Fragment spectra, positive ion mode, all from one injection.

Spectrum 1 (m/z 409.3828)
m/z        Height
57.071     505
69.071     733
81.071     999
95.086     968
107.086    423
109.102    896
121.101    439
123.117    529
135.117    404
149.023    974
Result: Small ions: 135.117 C10H15+, 123.117 C9H15+, 121.101 C9H13+, 109.102 C8H13+, 107.086 C8H11+, 95.086 C7H11+, 81.071 C6H9+, 69.071 C5H9+, 57.071 C4H9+. No confident formula. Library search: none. Observed at 3318 s.

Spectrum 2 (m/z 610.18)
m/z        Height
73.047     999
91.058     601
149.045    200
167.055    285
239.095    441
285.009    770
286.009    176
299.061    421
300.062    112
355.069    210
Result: Reads as siloxane background ion. Estimated probability 0.95. Observed at 3307 s.

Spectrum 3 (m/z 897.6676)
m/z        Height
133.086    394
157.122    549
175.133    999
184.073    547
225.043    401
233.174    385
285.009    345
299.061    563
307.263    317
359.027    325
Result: No confident formula. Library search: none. Observed at 3284 s.

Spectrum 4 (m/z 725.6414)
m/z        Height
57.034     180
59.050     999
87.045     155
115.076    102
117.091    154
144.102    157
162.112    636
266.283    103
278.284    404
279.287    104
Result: Small ions: 115.076 C6H11O2+, 87.045 C4H7O2+, 59.050 C3H7O+, 57.034 C3H5O+. No confident formula. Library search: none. Observed at 3290 s.

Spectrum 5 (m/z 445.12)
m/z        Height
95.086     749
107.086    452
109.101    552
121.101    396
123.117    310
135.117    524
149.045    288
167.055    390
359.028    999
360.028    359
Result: Small ions: 135.117 C10H15+, 123.117 C9H15+, 121.101 C9H13+, 109.101 C8H13+, 107.086 C8H11+, 95.086 C7H11+. No confident formula. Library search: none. Observed at 3283 s.

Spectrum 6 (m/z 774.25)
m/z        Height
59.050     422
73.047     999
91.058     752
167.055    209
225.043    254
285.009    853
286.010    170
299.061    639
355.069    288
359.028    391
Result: Reads as siloxane background ion. Estimated probability 0.95. Observed at 3287 s.

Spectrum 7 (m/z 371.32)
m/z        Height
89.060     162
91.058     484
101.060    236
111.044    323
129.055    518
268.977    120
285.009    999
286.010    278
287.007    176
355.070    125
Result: Reads as siloxane background ion. Estimated probability 0.95. Observed at 3276 s.

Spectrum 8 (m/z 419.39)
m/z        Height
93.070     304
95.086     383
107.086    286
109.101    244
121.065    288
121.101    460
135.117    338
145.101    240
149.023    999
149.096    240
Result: Small ions: 135.117 C10H15+, 121.101 C9H13+, 109.101 C8H13+, 107.086 C8H11+, 95.086 C7H11+, 93.070 C7H9+. No confident formula. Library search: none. Observed at 3283 s.

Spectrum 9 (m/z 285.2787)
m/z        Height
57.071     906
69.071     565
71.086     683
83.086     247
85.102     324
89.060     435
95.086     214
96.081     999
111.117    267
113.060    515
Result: Small ions: 111.117 C8H15+, 89.060 C4H9O2+, 85.102 C6H13+, 83.086 C6H11+, 71.086 C5H11+, 69.071 C5H9+, 57.071 C4H9+. No confident formula. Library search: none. Observed at 3304 s.

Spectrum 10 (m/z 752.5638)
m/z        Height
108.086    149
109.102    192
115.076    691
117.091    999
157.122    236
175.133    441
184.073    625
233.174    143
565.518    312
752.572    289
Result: Small ions: 115.076 C6H11O2+, 109.102 C8H13+. No confident formula. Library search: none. Observed at 3269 s.

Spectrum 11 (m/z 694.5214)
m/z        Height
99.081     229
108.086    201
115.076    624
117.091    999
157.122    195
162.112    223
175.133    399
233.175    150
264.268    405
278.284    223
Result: Small ions: 115.076 C6H11O2+, 99.081 C6H11O+. No confident formula. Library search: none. Observed at 3290 s.

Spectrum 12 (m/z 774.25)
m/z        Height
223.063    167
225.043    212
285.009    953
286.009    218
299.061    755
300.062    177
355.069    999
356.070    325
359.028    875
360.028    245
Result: Reads as siloxane background ion. Estimated probability 0.95. Observed at 3277 s.

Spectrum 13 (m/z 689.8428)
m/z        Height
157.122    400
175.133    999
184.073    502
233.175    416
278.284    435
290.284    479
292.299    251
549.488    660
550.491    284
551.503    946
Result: No confident formula. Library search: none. Observed at 3297 s.

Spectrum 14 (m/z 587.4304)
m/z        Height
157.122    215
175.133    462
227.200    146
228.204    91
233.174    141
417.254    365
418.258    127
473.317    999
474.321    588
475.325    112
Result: No confident formula. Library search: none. Observed at 3289 s.

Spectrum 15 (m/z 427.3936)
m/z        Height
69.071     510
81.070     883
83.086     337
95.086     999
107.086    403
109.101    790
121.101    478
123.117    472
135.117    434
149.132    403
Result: Small ions: 135.117 C10H15+, 123.117 C9H15+, 121.101 C9H13+, 109.101 C8H13+, 107.086 C8H11+, 95.086 C7H11+, 83.086 C6H11+, 81.070 C6H9+, 69.071 C5H9+. No confident formula. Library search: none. Observed at 3279 s.

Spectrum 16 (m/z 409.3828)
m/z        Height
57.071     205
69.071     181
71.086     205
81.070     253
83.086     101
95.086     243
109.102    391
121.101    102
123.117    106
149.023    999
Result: Small ions: 123.117 C9H15+, 121.101 C9H13+, 109.102 C8H13+, 95.086 C7H11+, 83.086 C6H11+, 81.070 C6H9+, 71.086 C5H11+, 69.071 C5H9+, 57.071 C4H9+. No confident formula. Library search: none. Observed at 3307 s.

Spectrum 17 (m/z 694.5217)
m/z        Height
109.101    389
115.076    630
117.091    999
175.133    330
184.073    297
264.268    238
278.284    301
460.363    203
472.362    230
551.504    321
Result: Small ions: 117.091 C6H13O2+, 115.076 C6H11O2+, 109.101 C8H13+. No confident formula. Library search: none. Observed at 3301 s.

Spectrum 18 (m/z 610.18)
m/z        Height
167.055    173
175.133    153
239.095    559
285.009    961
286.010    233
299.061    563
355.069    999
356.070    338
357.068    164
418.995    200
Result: Reads as siloxane background ion. Estimated probability 0.95. Observed at 3296 s.

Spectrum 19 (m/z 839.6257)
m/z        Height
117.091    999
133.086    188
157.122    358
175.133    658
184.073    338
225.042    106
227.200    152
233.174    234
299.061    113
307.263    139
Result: Small ions: 117.091 C6H13O2+. No confident formula. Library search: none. Observed at 3301 s.

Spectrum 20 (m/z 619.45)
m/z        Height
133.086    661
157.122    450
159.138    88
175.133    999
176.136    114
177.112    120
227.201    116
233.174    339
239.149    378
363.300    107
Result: No confident formula. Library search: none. Observed at 3299 s.

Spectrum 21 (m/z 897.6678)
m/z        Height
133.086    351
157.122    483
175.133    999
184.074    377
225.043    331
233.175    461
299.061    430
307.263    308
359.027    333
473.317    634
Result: No confident formula. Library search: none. Observed at 3296 s.

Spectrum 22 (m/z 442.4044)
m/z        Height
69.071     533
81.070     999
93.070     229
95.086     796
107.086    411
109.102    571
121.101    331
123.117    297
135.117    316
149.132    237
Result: Small ions: 135.117 C10H15+, 123.117 C9H15+, 121.101 C9H13+, 109.102 C8H13+, 107.086 C8H11+, 95.086 C7H11+, 93.070 C7H9+, 81.070 C6H9+, 69.071 C5H9+. No confident formula. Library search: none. Observed at 3291 s.

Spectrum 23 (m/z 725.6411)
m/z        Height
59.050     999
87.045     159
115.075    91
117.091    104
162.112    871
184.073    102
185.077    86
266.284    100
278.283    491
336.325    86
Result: Small ions: 87.045 C4H7O2+, 59.050 C3H7O+. No confident formula. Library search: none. Observed at 3280 s.

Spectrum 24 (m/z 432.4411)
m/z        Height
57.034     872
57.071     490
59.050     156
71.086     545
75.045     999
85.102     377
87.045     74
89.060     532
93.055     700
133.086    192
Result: Small ions: 93.055 C3H9O3+, 89.060 C4H9O2+, 87.045 C4H7O2+, 85.102 C6H13+, 75.045 C3H7O2+, 71.086 C5H11+, 59.050 C3H7O+, 57.071 C4H9+, 57.034 C3H5O+. No confident formula. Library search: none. Observed at 3295 s.

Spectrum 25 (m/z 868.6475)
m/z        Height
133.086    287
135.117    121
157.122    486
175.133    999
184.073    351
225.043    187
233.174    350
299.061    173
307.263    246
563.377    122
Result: Small ions: 135.117 C10H15+. No confident formula. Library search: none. Observed at 3304 s.

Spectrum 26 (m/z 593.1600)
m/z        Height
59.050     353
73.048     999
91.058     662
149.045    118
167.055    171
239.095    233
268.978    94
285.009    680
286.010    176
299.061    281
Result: Reads as siloxane background ion. Estimated probability 0.95. Observed at 3309 s.

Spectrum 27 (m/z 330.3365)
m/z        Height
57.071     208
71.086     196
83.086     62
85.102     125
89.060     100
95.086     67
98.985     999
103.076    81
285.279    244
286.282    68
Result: Small ions: 103.076 C5H11O2+, 95.086 C7H11+, 89.060 C4H9O2+, 85.102 C6H13+, 83.086 C6H11+, 71.086 C5H11+, 57.071 C4H9+. No confident formula. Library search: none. Observed at 3301 s.

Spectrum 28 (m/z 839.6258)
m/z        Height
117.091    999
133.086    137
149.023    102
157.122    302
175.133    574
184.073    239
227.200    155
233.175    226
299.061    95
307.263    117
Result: Small ions: 117.091 C6H13O2+. No confident formula. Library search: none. Observed at 3313 s.

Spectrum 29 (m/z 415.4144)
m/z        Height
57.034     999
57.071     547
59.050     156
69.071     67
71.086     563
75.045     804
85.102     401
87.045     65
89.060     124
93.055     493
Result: Small ions: 93.055 C3H9O3+, 89.060 C4H9O2+, 87.045 C4H7O2+, 85.102 C6H13+, 75.045 C3H7O2+, 71.086 C5H11+, 69.071 C5H9+, 59.050 C3H7O+, 57.071 C4H9+, 57.034 C3H5O+. No confident formula. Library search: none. Observed at 3293 s.

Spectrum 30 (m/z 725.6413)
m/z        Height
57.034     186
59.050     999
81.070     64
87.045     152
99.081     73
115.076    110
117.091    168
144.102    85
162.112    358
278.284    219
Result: Small ions: 117.091 C6H13O2+, 115.076 C6H11O2+, 99.081 C6H11O+, 87.045 C4H7O2+, 81.070 C6H9+, 59.050 C3H7O+, 57.034 C3H5O+. No confident formula. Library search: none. Observed at 3301 s.

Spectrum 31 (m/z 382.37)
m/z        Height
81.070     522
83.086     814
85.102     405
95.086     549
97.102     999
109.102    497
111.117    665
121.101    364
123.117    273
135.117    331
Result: Small ions: 135.117 C10H15+, 123.117 C9H15+, 121.101 C9H13+, 111.117 C8H15+, 109.102 C8H13+, 97.102 C7H13+, 95.086 C7H11+, 85.102 C6H13+, 83.086 C6H11+, 81.070 C6H9+. No confident formula. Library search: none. Observed at 3271 s.

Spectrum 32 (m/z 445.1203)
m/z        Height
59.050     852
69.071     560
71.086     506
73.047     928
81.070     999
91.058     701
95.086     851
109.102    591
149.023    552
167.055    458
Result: Small ions: 109.102 C8H13+, 95.086 C7H11+, 81.070 C6H9+, 71.086 C5H11+, 69.071 C5H9+, 59.050 C3H7O+. No confident formula. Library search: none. Observed at 3295 s.

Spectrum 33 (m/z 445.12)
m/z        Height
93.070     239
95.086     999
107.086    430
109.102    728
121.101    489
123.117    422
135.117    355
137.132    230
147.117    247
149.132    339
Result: Small ions: 137.132 C10H17+, 135.117 C10H15+, 123.117 C9H15+, 121.101 C9H13+, 109.102 C8H13+, 107.086 C8H11+, 95.086 C7H11+, 93.070 C7H9+. No confident formula. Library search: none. Observed at 3319 s.

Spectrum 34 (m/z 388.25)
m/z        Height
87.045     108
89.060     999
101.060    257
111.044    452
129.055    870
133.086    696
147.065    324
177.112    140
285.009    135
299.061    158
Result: Small ions: 111.044 C6H7O2+, 101.060 C5H9O2+, 89.060 C4H9O2+, 87.045 C4H7O2+. No confident formula. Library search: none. Observed at 3300 s.

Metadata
Sample origin: Theonella swinhoei
Acquired on: Q Exactive
Preparation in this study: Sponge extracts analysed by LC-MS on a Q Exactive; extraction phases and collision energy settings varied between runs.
Dataset: Theonella swinhoei (white chemotype)
MassIVE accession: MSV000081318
